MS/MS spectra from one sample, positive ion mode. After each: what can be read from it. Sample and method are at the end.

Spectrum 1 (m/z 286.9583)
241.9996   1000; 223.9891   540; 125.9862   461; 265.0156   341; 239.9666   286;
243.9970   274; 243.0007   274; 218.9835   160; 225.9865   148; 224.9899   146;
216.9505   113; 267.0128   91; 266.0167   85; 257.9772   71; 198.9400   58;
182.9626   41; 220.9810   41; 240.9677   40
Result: Reads as inorganic or metal-containing ion. This scan alone may not settle the call.

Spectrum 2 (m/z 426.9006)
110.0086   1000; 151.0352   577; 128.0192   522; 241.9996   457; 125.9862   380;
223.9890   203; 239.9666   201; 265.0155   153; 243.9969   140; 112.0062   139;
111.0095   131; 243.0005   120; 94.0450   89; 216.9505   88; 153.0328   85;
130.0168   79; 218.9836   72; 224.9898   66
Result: Reads as inorganic or metal-containing ion. This scan alone may not settle the call.

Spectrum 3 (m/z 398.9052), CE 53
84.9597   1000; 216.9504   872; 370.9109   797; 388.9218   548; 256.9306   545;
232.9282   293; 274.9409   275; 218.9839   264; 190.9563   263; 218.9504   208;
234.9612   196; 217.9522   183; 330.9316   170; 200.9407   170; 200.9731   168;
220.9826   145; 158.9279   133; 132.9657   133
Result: Reads as inorganic or metal-containing ion.

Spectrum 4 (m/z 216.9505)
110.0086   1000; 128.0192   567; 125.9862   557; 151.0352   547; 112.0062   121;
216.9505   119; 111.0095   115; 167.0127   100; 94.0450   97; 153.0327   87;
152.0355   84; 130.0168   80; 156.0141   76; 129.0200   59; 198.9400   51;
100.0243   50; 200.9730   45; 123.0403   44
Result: Reads as inorganic or metal-containing ion. This scan alone may not settle the call.

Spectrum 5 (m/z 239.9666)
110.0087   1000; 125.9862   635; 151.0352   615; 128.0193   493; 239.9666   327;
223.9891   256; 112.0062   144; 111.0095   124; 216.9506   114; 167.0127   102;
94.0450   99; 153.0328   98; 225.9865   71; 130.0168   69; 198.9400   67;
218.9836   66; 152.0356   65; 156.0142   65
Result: Reads as inorganic or metal-containing ion. This scan alone may not settle the call.

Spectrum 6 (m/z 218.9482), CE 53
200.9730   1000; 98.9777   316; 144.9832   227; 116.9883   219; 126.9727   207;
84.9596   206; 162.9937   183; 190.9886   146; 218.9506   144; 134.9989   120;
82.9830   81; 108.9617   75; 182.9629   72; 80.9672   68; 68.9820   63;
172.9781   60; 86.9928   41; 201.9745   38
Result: Reads as inorganic or metal-containing ion.

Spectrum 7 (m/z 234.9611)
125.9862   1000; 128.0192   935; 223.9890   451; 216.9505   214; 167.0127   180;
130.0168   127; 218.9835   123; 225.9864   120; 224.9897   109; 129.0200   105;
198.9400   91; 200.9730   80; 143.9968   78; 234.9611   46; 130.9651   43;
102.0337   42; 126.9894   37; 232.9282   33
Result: Reads as inorganic or metal-containing ion. This scan alone may not settle the call.

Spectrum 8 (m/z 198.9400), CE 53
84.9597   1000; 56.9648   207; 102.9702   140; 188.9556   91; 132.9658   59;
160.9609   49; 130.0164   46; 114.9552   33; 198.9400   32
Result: Reads as inorganic or metal-containing ion.
